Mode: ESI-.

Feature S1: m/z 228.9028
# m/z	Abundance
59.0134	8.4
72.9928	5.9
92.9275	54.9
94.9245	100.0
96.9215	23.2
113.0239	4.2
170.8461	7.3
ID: Likely inorganic or metal-containing ion. Elutes at 63 s. Collision energy 35.

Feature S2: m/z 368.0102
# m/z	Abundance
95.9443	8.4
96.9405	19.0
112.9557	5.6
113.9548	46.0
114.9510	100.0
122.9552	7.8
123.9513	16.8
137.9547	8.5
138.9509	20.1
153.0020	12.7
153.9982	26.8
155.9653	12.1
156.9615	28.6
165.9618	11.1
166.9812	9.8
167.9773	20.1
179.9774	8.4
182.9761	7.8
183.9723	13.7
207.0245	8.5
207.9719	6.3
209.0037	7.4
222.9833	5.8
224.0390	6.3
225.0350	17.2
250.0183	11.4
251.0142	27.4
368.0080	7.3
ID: Likely inorganic or metal-containing ion. Elutes at 79 s. Collision energy 35.

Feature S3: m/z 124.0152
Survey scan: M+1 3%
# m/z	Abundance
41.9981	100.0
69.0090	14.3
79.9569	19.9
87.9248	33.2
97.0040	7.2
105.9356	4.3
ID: Best ion formula, uncertain: C4H2N3O2-. Possibly formed in the source. Elutes at 90 s. Collision energy 35.

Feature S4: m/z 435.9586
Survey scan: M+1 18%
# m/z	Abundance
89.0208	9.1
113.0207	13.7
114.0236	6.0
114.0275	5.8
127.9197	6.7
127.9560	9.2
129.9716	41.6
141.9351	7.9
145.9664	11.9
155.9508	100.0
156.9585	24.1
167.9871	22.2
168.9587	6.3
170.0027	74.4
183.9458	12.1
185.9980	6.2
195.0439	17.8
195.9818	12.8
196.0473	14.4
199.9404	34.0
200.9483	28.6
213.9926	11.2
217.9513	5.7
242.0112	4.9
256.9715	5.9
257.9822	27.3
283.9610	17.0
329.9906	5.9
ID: Likely inorganic or metal-containing ion. Elutes at 98 s. Collision energy 35.

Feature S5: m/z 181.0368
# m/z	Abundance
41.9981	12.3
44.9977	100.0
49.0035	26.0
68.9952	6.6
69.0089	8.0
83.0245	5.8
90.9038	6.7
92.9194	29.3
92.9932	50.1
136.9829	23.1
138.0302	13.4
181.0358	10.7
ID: C6H5N4O3-; most likely C6H6N4O3 as [M-H]-. No structure assigned. The spectrum may be mixed. Elutes at 181 s. Collision energy 35.

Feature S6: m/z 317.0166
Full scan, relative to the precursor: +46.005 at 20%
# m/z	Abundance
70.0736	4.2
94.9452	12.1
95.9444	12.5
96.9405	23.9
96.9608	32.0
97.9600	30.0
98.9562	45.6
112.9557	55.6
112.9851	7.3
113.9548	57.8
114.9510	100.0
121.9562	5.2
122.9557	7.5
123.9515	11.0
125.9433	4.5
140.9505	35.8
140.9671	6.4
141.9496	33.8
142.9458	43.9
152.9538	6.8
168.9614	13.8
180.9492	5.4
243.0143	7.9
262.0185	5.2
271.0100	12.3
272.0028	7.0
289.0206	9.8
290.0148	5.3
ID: Likely inorganic or metal-containing ion. Elutes at 251 s. Collision energy 35.

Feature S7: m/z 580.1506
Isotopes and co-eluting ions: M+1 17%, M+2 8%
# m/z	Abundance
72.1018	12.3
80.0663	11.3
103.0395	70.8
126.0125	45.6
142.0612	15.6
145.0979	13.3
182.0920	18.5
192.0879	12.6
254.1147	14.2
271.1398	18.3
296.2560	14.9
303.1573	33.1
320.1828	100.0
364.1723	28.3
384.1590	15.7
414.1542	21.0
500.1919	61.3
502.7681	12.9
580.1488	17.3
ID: Losses from the precursor: SO3 to 500.1919. No confident formula. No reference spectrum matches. Elutes at 339 s. Collision energy 35.

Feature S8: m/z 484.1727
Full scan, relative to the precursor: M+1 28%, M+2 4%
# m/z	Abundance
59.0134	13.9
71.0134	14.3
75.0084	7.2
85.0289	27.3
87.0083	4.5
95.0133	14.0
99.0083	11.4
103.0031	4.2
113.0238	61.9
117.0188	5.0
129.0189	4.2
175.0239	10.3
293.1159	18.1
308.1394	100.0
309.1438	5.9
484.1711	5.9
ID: Losses from the precursor: C6H8O6 to 308.1394. Fragments: 308.1394 C18H18N3O2-, 293.1159 C19H17O3-, 113.0238 C5H5O3-, 85.0289 C4H5O2-. Best ion formula, uncertain: C24H26N3O8-. Elutes at 354 s. Collision energy 35.
Candidates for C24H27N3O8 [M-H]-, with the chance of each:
  Cc1nccn1CC1CCc2c(c3cccc(OC4OC(C(=O)O)C(O)C(O)C4O)c3n2C)C1=O, p=0.35
  other, p=0.65

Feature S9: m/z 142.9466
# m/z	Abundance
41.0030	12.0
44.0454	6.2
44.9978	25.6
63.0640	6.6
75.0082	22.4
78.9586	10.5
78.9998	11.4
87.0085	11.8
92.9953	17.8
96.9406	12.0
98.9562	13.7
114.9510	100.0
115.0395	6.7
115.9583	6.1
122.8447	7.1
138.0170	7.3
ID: Likely inorganic or metal-containing ion. Elutes at 372 s. Collision energy 35.

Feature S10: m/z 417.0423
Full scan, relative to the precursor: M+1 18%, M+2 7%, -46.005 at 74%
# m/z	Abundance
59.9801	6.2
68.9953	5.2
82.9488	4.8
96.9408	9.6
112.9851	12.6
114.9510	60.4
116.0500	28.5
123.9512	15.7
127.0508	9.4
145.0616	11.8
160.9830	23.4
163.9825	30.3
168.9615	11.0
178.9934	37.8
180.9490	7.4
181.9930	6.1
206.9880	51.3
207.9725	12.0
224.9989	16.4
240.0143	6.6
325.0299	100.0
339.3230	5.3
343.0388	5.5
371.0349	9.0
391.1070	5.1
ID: No confident formula. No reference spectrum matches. Elutes at 387 s. Collision energy 35.

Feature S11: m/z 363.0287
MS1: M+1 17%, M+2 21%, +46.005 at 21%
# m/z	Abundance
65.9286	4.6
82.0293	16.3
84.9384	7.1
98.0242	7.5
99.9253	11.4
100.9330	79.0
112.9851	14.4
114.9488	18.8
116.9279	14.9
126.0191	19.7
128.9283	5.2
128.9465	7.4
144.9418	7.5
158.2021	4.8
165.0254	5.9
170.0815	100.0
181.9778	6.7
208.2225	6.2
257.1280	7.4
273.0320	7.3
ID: No confident formula. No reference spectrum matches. Elutes at 387 s. Collision energy 35.

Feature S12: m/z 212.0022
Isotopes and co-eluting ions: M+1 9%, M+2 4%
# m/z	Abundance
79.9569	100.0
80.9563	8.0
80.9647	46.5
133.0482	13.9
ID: Likely inorganic or metal-containing ion. Elutes at 397 s. Collision energy 35.

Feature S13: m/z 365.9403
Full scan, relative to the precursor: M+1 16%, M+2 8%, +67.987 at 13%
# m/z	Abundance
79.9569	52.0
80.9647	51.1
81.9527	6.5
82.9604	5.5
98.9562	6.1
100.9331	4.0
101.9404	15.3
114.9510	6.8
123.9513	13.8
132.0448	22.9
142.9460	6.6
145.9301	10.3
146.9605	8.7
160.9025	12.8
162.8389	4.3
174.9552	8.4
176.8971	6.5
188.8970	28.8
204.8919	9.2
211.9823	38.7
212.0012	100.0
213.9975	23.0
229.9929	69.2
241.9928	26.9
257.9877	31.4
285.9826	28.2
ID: Likely inorganic or metal-containing ion. Elutes at 399 s. Collision energy 35.

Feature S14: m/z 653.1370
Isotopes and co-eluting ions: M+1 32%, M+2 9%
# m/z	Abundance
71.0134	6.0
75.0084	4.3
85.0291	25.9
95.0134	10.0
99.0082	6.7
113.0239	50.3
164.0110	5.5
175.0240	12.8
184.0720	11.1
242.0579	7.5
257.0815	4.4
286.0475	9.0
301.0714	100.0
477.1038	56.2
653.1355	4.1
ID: C28H29O18-; most likely C28H30O18 as [M-H]-. No structure assigned. Elutes at 407 s. Collision energy 35.

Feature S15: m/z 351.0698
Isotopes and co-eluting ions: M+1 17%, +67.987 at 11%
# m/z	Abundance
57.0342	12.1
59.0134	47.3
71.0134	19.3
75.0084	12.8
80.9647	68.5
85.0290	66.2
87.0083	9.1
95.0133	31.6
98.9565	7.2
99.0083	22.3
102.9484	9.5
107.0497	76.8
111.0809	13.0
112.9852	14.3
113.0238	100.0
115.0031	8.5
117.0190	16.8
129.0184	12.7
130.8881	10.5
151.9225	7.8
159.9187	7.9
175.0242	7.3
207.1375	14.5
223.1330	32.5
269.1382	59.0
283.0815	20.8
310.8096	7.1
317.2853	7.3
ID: Likely P-cresol glucuronide, Cc1ccc(OC2OC(C(=O)O)C(O)C(O)C2O)cc1 or a close isomer (C13H16O7, [M-H+HCOONa]-). This ion alone may not settle the call. Elutes at 412 s. Collision energy 35.

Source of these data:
Species: Homo sapiens
Instrument: Thermo Orbitrap Fusion Lumos Tribrid
Treatment: CD19 CAR T cell therapy
Method: reversed-phase negative
Time: day 28 after CAR T infusion
Clinical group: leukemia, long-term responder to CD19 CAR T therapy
Material: bone marrow serum
Run details: sample source: Bone marrow serum
Title: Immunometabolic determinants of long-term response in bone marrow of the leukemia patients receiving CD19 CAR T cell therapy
